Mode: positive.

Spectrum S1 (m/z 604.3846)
TOP (> 50 %): 177.127 [C12H17O+], 207.102 [C12H15O3+], 263.164 [C16H23O3+] | HIGH (15–50 %): 87.044 [C4H7O2+], 121.065 [C8H9O+] | MID (4–15 %): 178.131, 119.835, 429.250, 264.167, 163.075 [C10H11O2+]
Annotation?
[M+NH4]+ of C34H50O8, probably Cc1cc(CCC(=O)OCCOCCOCCOC(=O)CCc2cc(C)c(O)c(C(C)(C)C)c2)cc(C(C)(C)C)c1O. (p = 0.85). Retention 158 s.
Candidates for C34H50O8 [M+NH4]+, with the chance of each: Cc1cc(CCC(=O)OCCOCCOCCOC(=O)CCc2cc(C)c(O)c(C(C)(C)C)c2)cc(C(C)(C)C)c1O 0.85 | none of these 0.15

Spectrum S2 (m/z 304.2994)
TOP (> 50 %): 304.299 [C21H38N+ (precursor)] | HIGH (15–50 %): 91.054 [C7H7+], 212.237 [C14H30N+ (C7H8 lost)] | MID (4–15 %): 113.059, 152.860, 274.961, 133.073
Which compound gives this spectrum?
Tentatively Benzododecinium, CCCCCCCCCCCC[N+](C)(C)Cc1ccccc1 or a related isomer (C21H38N, [M]+). (p = 0.54). Retention 160 s.
Candidates for C21H38N [M]+, with the chance of each: Benzododecinium, CCCCCCCCCCCC[N+](C)(C)Cc1ccccc1 0.54 | none of these 0.46

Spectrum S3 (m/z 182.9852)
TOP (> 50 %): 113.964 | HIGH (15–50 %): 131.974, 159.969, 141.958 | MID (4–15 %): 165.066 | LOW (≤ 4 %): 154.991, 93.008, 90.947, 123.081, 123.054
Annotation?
Likely inorganic or metal-containing ion. (p = 0.80). Retention 161 s.

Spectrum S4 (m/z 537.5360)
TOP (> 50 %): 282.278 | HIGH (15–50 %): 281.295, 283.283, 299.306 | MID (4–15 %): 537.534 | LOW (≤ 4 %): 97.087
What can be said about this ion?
Ion C34H69N2O2+, likely [M+H]+ of C34H68N2O2; structure open. Retention 162 s.

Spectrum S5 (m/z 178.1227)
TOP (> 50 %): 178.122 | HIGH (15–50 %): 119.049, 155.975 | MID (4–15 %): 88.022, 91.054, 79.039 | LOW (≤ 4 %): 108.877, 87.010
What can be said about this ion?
The ion is C11H16NO+. Retention 162 s.

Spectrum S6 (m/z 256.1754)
TOP (> 50 %): 89.060 [C4H9O2+ (C6H17NO4 lost)], 239.149 [C10H23O6+ (NH3 lost)], 133.086 [C6H13O3+ (C4H13NO3 lost)] | MID (4–15 %): 240.153, 177.112 [C8H17O4+ (C2H9NO2 lost)], 134.090 | LOW (≤ 4 %): 151.096, 90.063
Which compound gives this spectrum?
Likely pentaethylene glycol, OCCOCCOCCOCCOCCO or a close isomer (C10H22O6, [M+NH4]+). (p = 0.74). Retention 164 s.
Candidates for C10H22O6 [M+NH4]+, with the chance of each: pentaethylene glycol, OCCOCCOCCOCCOCCO 0.45 | none of these 0.55

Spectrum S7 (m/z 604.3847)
TOP (> 50 %): 177.127 [C12H17O+], 263.163 [C16H23O3+] | HIGH (15–50 %): 207.102 [C12H15O3+], 87.044 [C4H7O2+] | MID (4–15 %): 121.065 [C8H9O+], 163.076 [C10H11O2+], 200.872, 412.672, 361.124, 150.027
Which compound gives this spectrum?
[M+NH4]+ of C34H50O8, probably Cc1cc(CCC(=O)OCCOCCOCCOC(=O)CCc2cc(C)c(O)c(C(C)(C)C)c2)cc(C(C)(C)C)c1O. (p = 0.84). Retention 174 s.
Candidates for C34H50O8 [M+NH4]+, with the chance of each: Cc1cc(CCC(=O)OCCOCCOCCOC(=O)CCc2cc(C)c(O)c(C(C)(C)C)c2)cc(C(C)(C)C)c1O 0.84 | none of these 0.16

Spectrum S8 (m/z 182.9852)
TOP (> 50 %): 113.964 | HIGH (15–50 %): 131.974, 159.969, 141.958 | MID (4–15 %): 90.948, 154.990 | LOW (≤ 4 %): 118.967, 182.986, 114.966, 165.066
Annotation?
Likely inorganic or metal-containing ion. (p = 0.80). Retention 176 s.

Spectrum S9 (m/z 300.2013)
TOP (> 50 %): 89.060 [C4H9O2+], 133.086 [C6H13O3+ (C6H17NO4 lost)], 283.174 [C12H27O7+ (NH3 lost)] | HIGH (15–50 %): 177.113 | MID (4–15 %): 284.179, 195.123 [C8H19O5+ (C4H11NO2 lost)], 134.089 | LOW (≤ 4 %): 280.225
Identity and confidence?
[M+NH4]+ of C12H26O7, probably Hexaethylene glycol, OCCOCCOCCOCCOCCOCCO. (p = 0.72). Retention 184 s.
Candidates for C12H26O7 [M+NH4]+, with the chance of each: Hexaethylene glycol, OCCOCCOCCOCCOCCOCCO 0.72 | none of these 0.28

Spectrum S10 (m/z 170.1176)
TOP (> 50 %): 170.118 [C9H16NO2+ (precursor)] | HIGH (15–50 %): 89.071, 153.091 [C9H13O2+ (NH3 lost)], 100.112 [C6H14N+ (C3H2O2 lost)], 111.080 [C7H11O+ (C2H5NO lost)] | MID (4–15 %): 152.107 [C9H14NO+ (H2O lost)], 83.086 [C6H11+ (C3H5NO2 lost)], 93.070 [C7H9+ (C2H7NO2 lost)], 112.076 [C6H10NO+ (C3H6O lost)], 125.096 [C8H13O+ (CH3NO lost)]
Which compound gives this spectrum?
Ion C9H16NO2+, likely [M+H]+ of C9H15NO2; structure open. (p = 0.84). Retention 185 s.

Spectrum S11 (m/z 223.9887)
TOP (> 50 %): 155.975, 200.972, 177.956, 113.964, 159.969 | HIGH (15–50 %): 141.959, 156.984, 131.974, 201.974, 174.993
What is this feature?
Likely inorganic or metal-containing ion. (p = 0.80). Retention 186 s.

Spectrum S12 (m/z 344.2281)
TOP (> 50 %): 89.060 [C4H9O2+], 133.086 [C6H13O3+] | HIGH (15–50 %): 327.201 [C14H31O8+ (NH3 lost)], 177.112 [C8H17O4+ (C6H17NO4 lost)] | MID (4–15 %): 328.205, 134.090, 106.087, 303.980, 90.064
Which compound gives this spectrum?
[M+NH4]+ of C14H30O8; best candidate, uncertain: heptaethylene glycol, OCCOCCOCCOCCOCCOCCOCCO. (p = 0.67). Retention 194 s.
Candidates for C14H30O8 [M+NH4]+, with the chance of each: heptaethylene glycol, OCCOCCOCCOCCOCCOCCOCCO 0.67 | none of these 0.33

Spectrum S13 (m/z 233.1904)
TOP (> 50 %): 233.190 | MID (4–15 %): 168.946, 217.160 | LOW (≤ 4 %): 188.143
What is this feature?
Best ion formula, uncertain: C16H25O+. This scan alone may not settle the call. Retention 196 s.

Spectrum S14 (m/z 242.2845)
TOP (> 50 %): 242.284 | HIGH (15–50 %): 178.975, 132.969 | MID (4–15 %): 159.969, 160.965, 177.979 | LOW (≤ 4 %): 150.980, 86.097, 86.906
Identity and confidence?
Likely inorganic or metal-containing ion. (p = 0.80). Retention 200 s.

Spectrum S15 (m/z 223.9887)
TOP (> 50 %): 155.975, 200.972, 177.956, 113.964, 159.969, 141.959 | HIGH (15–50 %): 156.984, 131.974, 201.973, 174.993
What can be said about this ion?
Likely inorganic or metal-containing ion. (p = 0.80). Retention 201 s.

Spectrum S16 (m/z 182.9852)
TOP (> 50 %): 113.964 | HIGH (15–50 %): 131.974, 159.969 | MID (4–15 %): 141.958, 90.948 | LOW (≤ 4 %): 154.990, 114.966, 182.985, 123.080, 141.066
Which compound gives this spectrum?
Likely inorganic or metal-containing ion. (p = 0.80). Retention 208 s.

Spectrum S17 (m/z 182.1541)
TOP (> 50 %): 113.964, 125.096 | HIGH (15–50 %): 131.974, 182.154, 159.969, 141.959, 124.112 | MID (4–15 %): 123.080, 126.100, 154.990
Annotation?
Ion C11H20NO+, likely [M+H]+ of C11H19NO; structure open. Some main peaks are unassigned, so the spectrum may be mixed. Retention 210 s.

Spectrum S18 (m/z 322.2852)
TOP (> 50 %): 322.285 [C19H36N3O+ (precursor)] | HIGH (15–50 %): 305.259 [C19H33N2O+ (NH3 lost)] | LOW (≤ 4 %): 104.090, 95.865
Annotation?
Ion C19H36N3O+, likely [M+H]+ of C19H35N3O; structure open. (p = 0.86). Retention 211 s.
Candidates for C19H35N3O [M+H]+, with the chance of each: CC(C)CN1CCC(CNC(=O)C2CC3CCCC(C2)C3N)C1 0.07 | CCCN1CCC(CNC(=O)C2CC3CCCC(C2)C3N)CC1 0.03 | CC1(N)CCCCC1C(=O)NC1CCN(C2CCCCC2)CC1 0.03 | none of these 0.87

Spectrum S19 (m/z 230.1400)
TOP (> 50 %): 230.140 [C12H16N5+ (precursor)] | MID (4–15 %): 124.087 [C6H10N3+ (C6H6N2 lost)] | LOW (≤ 4 %): 82.066 [C5H8N+ (C7H8N4 lost)], 75.946
Annotation?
Best ion formula, uncertain: C12H16N5+. (p = 0.61). Retention 222 s.

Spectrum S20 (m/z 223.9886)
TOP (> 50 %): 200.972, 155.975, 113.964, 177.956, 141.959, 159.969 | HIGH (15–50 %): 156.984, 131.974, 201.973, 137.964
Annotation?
Likely inorganic or metal-containing ion. (p = 0.80). Retention 232 s.

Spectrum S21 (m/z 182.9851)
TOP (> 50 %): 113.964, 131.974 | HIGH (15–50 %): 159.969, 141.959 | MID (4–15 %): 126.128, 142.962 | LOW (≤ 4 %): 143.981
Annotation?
Likely inorganic or metal-containing ion. (p = 0.80). Retention 246 s.

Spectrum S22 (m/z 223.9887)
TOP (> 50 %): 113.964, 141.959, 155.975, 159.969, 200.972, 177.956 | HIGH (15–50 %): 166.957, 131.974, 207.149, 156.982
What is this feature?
Likely inorganic or metal-containing ion. (p = 0.80). Retention 250 s.

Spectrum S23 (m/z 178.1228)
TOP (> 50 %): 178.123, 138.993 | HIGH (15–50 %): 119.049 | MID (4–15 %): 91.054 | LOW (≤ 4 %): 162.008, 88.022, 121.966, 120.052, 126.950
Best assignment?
Best ion formula, uncertain: C11H16NO+. Retention 268 s.

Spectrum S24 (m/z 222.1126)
TOP (> 50 %): 222.112 [C12H16NO3+ (precursor)], 178.123 [C11H16NO+ (CO2 lost)] | HIGH (15–50 %): 119.049 [C8H7O+ (C4H9NO2 lost)], 204.139 | MID (4–15 %): 135.044 [C8H7O2+ (C4H9NO lost)], 162.128, 158.973, 164.108 [C10H14NO+ (C2H2O2 lost)], 140.963, 112.967
Best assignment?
Ion C12H16NO3+, likely [M+H]+ of C12H15NO3; structure open. (p = 0.86). Retention 294 s.
Candidates for C12H15NO3 [M+H]+, with the chance of each: benzyl 3-hydroxypyrrolidine-1-carboxylate, O=C(OCc1ccccc1)N1CCC(O)C1 0.11 | 2-[(4-methylbenzoyl)amino]butanoic acid, CCC(NC(=O)c1ccc(C)cc1)C(=O)O 0.06 | none of these 0.83

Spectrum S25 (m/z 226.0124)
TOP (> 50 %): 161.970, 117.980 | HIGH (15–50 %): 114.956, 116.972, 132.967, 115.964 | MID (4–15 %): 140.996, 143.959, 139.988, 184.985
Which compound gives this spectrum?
Likely inorganic or metal-containing ion. (p = 0.80). Retention 307 s.

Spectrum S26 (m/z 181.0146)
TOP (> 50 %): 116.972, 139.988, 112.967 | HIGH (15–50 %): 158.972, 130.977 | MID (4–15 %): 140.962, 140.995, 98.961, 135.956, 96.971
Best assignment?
Likely inorganic or metal-containing ion. (p = 0.80). Retention 308 s.

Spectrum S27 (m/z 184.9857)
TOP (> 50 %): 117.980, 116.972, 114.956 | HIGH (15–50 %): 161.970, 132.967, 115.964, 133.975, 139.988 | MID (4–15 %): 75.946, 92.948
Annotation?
Likely inorganic or metal-containing ion. (p = 0.80). Retention 337 s.

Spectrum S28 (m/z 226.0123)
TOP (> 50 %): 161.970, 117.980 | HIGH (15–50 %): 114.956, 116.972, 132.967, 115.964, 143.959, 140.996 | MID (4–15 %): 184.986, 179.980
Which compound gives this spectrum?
Likely inorganic or metal-containing ion. (p = 0.80). Retention 338 s.

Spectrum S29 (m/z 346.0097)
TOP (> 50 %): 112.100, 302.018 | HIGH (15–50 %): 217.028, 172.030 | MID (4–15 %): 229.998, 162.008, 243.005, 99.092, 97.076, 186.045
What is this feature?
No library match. No formula scored well. By mass alone: 99.092 C5H11N2+, 97.076 C5H9N2+. Retention 345 s.

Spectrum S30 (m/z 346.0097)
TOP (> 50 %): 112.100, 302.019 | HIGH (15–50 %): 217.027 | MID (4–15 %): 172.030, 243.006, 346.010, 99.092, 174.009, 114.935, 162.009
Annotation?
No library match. No formula scored well. Mass differences fit CO2 to 302.019. By mass alone: 99.092 C5H11N2+. Retention 375 s.

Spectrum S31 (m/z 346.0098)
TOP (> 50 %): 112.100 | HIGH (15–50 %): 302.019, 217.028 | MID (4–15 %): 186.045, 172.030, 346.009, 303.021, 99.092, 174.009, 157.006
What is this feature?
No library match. No formula scored well. Mass differences fit CO2 to 302.019. By mass alone: 99.092 C5H11N2+. Retention 390 s.

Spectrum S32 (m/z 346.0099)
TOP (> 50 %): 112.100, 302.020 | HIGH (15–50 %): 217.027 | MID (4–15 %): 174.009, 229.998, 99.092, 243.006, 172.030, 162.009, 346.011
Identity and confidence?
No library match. No formula scored well. Mass differences fit CO2 to 302.020. By mass alone: 99.092 C5H11N2+. Retention 406 s.

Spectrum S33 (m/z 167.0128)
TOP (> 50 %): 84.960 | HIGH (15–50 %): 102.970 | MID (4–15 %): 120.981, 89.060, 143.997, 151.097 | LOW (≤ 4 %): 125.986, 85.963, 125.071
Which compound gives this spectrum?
Likely inorganic or metal-containing ion. (p = 0.80). Retention 442 s.

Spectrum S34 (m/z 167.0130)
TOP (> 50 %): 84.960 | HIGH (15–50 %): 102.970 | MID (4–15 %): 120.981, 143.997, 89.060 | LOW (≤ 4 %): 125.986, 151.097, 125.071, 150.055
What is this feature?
Likely inorganic or metal-containing ion. (p = 0.80). Retention 478 s.

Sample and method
Instrument: Q Exactive
Run type: blank
Method: HILIC positive DDA Q Exactive
Study: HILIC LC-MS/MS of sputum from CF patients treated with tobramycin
